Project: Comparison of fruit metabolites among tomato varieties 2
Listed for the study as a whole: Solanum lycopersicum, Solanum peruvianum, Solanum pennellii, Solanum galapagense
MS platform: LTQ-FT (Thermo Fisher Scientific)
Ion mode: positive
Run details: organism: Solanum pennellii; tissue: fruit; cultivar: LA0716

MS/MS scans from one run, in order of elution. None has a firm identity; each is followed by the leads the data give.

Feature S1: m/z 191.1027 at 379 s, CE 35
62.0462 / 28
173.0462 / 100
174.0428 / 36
Best ion formula, uncertain: C7H15N2O4+. A better scan would help confirm this. Much of the strong signal is not assigned to this ion.

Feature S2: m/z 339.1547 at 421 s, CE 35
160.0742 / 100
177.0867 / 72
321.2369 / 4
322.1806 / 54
Ion C16H23N2O6+, likely [M+H]+ of C16H22N2O6; structure open. A better scan would help confirm this. Estimated probability 0.93.
Structure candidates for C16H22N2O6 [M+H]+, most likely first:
  NCCc1c[nH]c2ccc(OC3OC(CO)C(O)C(O)C3O)cc12 (in silico) (0.08)
  NCCc1cn(C2CC(O)C(O)C(O)(CO)O2)c2ccc(O)cc12 (0.03)
  other (0.89)

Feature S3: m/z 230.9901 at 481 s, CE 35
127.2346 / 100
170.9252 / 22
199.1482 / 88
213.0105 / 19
Best ion formula, uncertain: C6H8KO7+. This ion alone may not settle the call. Much of the strong signal is not assigned to this ion.

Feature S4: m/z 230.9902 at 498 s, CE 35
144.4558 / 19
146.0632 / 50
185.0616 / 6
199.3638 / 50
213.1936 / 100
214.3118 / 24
Best ion formula, uncertain: C6H8KO7+. This ion alone may not settle the call. Much of the strong signal is not assigned to this ion.

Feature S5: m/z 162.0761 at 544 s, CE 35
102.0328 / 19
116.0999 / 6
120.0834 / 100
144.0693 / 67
Best ion formula, uncertain: C6H12NO4+. Much of the strong signal is not assigned to this ion.

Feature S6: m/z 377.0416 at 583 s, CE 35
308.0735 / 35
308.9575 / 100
Likely inorganic or metal-containing ion. A better scan would help confirm this. Estimated probability 0.78.

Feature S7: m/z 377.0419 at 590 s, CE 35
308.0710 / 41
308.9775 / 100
Likely inorganic or metal-containing ion. Estimated probability 0.80.

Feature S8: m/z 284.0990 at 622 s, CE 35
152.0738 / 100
Ion formula C10H14N5O5+; adduct and structure open. A better scan would help confirm this. Much of the strong signal is not assigned to this ion.

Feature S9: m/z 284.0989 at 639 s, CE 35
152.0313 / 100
Ion formula C10H14N5O5+; adduct and structure open. A better scan would help confirm this. Estimated probability 0.93.
Structure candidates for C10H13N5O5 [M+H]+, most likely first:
  Guanosine, Nc1nc2c(ncn2C2OC(CO)C(O)C2O)c(=O)[nH]1 (0.30)
  other (0.70)

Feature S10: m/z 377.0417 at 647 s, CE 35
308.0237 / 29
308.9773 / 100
Likely inorganic or metal-containing ion. Estimated probability 0.80.

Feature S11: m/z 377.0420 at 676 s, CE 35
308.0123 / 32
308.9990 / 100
Likely inorganic or metal-containing ion. A better scan would help confirm this. Estimated probability 0.78.

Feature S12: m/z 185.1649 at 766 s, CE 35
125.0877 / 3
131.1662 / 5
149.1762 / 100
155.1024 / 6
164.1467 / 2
Likely multiply charged ion. This ion alone may not settle the call. Estimated probability 0.90.

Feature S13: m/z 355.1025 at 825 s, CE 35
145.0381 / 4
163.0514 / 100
Ion formula C16H19O9+; adduct and structure open. A better scan would help confirm this. Much of the strong signal is not assigned to this ion.

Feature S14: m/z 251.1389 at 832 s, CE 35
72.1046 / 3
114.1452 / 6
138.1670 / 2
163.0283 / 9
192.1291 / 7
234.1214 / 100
Best ion formula, uncertain: C13H19N2O3+. A better scan would help confirm this. Much of the strong signal is not assigned to this ion.

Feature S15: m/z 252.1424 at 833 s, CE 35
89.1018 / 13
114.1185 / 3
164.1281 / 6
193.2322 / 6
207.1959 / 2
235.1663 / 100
Best ion formula, uncertain: C13H19N2O3+. What was isolated is the M+1 isotope of that ion.

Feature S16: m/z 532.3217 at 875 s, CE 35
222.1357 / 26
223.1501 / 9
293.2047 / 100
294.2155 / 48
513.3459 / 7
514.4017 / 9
Tentatively Kukoamine A, O=C(CCc1ccc(O)c(O)c1)NCCCNCCCCNCCCNC(=O)CCc1ccc(O)c(O)c1 (C28H42N4O6, [M+H]+). What was isolated is the M+1 isotope of that ion. Estimated probability 0.50.

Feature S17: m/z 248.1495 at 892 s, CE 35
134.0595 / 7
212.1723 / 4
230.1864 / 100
Best ion formula, uncertain: C11H22NO5+. A better scan would help confirm this. Much of the strong signal is not assigned to this ion.

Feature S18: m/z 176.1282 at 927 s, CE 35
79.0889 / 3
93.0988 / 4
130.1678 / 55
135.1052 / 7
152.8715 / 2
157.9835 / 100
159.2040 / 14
Best ion formula, uncertain: C8H18NO3+. Much of the strong signal is not assigned to this ion.

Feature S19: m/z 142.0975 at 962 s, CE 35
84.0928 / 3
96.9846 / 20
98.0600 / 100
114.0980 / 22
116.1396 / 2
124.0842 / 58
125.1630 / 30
Best ion formula, uncertain: C6H12N3O+.

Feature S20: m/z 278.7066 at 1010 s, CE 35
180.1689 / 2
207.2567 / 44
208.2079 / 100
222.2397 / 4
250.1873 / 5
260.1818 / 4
Likely multiply charged ion. This ion alone may not settle the call. Estimated probability 0.90.

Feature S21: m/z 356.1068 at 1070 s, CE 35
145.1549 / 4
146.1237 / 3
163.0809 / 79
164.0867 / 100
Ion formula C16H19O9+; adduct and structure open. What was isolated is the M+1 isotope of that ion.

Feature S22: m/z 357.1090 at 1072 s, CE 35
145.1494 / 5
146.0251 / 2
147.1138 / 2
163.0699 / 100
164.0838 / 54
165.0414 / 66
Best ion formula, uncertain: C16H19O9+. What was isolated is the M+2 isotope of that ion. The spectrum may be mixed.

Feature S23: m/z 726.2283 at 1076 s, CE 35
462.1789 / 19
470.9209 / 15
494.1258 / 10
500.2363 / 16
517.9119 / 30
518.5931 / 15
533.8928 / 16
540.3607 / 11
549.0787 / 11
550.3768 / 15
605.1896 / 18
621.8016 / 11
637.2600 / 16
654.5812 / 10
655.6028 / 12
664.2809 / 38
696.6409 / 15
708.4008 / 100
Best ion formula, uncertain: C32H40NO18+. This ion alone may not settle the call. Much of the strong signal is not assigned to this ion.

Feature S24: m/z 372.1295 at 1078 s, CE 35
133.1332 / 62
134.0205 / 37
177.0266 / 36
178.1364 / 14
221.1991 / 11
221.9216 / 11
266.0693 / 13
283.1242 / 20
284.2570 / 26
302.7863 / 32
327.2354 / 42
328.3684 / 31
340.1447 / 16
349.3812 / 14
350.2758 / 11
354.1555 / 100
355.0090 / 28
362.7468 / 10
Best ion formula, uncertain: C16H22NO9+. This ion alone may not settle the call. Much of the strong signal is not assigned to this ion.

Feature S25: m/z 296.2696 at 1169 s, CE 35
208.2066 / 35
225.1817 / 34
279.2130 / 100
Best ion formula, uncertain: C17H34N3O+. A better scan would help confirm this. Much of the strong signal is not assigned to this ion.
